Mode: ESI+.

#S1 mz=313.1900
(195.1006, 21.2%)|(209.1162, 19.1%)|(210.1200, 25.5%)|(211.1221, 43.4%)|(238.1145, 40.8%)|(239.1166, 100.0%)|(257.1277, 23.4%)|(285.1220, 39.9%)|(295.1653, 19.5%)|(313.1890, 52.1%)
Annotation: Losses from the precursor: C4H8 to 257.1277. Retention 9.5 min.

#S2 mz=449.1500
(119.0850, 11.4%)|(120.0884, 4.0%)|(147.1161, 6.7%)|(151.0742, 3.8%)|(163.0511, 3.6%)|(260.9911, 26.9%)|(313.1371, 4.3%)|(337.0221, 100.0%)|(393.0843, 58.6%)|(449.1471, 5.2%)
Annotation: By mass alone: 147.1161 C11H15+, 119.0850 C9H11+. Retention 8.9 min.

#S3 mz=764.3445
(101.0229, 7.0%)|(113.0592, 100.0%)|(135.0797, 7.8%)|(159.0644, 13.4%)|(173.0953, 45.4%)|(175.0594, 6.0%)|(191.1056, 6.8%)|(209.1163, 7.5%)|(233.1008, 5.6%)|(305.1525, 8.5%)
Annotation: Ion C38H54NO15+, likely [M+NH4]+ of C38H50O15; structure open. Retention 9.5 min.
Fragment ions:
- 101.0229: C4H5O3+
- 113.0592: C6H9O2+
- 135.0797: C9H11O+
- 159.0644: C7H11O4+
- 173.0953: C12H13O+
- 175.0594: C7H11O5+
- 191.1056: C12H15O2+
- 209.1163: C12H17O3+
- 233.1008: C10H17O6+
- 305.1525: C21H21O2+

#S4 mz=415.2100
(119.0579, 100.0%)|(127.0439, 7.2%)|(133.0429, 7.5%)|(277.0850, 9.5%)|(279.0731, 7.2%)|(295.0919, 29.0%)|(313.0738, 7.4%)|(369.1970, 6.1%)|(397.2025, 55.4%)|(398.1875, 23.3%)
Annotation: Formula candidates: C22H28FN4O3+, score 0.96. If right, neutral C22H27FN4O3, [M+H]+. Under C22H28FN4O3+: fragment formulas: 398.1875 C22H25FN3O3+, 397.2025 C22H26FN4O2+. Retention 8.8 min.

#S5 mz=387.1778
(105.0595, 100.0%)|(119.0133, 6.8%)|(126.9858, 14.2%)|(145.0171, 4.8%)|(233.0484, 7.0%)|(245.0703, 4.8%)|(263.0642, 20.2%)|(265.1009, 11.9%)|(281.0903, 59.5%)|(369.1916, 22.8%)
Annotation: Best ion formula, uncertain: C22H27O6+. A better scan would help confirm this. Some main peaks are unassigned, so the spectrum may be mixed. Retention 9.5 min.

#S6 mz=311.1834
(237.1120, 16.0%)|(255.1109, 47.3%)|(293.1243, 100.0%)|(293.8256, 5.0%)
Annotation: Best ion formula, uncertain: C17H27O5+. A better scan would help confirm this. Some main peaks are unassigned, so the spectrum may be mixed. Retention 9.4 min.

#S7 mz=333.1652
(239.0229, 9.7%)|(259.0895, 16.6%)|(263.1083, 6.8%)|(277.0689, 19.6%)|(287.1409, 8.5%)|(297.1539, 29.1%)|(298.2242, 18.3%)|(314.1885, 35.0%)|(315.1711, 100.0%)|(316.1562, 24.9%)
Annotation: Best ion formula, uncertain: C17H26NaO5+. A better scan would help confirm this. Some main peaks are unassigned, so the spectrum may be mixed. Retention 9.5 min.

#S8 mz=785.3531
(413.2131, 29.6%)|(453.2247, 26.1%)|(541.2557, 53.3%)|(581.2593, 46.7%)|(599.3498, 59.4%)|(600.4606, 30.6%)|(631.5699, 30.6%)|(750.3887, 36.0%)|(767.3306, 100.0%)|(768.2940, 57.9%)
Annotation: The ion is C36H58NaO17+. A better scan would help confirm this. Retention 9.1 min.

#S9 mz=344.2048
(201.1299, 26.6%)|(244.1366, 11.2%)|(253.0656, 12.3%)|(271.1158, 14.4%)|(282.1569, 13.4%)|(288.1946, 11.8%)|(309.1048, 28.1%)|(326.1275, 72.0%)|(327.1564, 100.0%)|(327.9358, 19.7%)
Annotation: Best ion formula, uncertain: C17H30NO6+. A better scan would help confirm this. Some main peaks are unassigned, so the spectrum may be mixed. Retention 9.4 min.

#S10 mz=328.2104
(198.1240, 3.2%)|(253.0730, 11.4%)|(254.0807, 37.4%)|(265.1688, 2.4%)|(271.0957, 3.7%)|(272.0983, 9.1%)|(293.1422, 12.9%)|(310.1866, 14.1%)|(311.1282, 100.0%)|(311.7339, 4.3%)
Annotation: Best ion formula, uncertain: C17H30NO5+. A better scan would help confirm this. Some main peaks are unassigned, so the spectrum may be mixed. Retention 9.1 min.

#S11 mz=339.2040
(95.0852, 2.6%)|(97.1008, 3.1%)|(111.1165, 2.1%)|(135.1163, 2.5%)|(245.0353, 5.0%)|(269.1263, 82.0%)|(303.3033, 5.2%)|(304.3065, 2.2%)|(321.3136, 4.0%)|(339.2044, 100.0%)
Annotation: Best ion formula, uncertain: C21H27N2O2+. Retention 9.4 min.
Fragment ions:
- 269.1263: C16H17N2O2+
- 339.2044: C21H27N2O2+ (precursor)

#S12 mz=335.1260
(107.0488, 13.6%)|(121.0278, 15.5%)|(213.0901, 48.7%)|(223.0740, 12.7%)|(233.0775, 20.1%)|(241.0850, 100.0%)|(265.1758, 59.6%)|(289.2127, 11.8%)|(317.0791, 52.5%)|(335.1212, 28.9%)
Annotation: Best ion formula, uncertain: C21H19O4+. Retention 9.2 min.
Fragment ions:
- 107.0488: C7H7O+
- 121.0278: C7H5O2+
- 213.0901: C14H13O2+
- 223.0740: C15H11O2+
- 241.0850: C15H13O3+

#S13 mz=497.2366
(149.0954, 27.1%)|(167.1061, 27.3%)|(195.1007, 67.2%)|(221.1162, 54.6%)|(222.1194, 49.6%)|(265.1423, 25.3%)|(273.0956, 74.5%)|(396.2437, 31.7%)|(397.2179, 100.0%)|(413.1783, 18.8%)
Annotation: By mass alone: 149.0954 C10H13O+. Retention 8.8 min.

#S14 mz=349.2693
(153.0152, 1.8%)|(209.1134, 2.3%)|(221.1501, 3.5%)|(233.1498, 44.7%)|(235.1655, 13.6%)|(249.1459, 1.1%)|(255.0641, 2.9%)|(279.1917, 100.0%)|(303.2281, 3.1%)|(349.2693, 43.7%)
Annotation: Formula candidates: C20H38NaO3+, score 0.22. Retention 9.2 min.

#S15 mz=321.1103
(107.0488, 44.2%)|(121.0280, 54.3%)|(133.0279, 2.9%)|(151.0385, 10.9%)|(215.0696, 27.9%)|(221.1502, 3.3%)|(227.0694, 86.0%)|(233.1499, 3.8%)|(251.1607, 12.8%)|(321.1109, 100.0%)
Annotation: Ion C20H17O4+, likely [M+H]+ of C20H16O4; structure open. Retention 9.3 min.
Fragment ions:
- 107.0488: C7H7O+
- 121.0280: C7H5O2+
- 151.0385: C8H7O3+
- 215.0696: C13H11O3+
- 227.0694: C14H11O3+
- 321.1109: C20H17O4+ (precursor)

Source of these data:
Organism: Homo sapiens
MS platform: LTQ Orbitrap Velos
Preparation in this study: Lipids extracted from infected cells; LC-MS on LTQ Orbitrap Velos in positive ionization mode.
Sample metadata: method: lipidomics, positive ionization, LTQ Orbitrap Velos; dose: MOI 5; material: cells; time: 0 h post-infection; treatment: icSARS-CoV infection; strain: 2B4
Project: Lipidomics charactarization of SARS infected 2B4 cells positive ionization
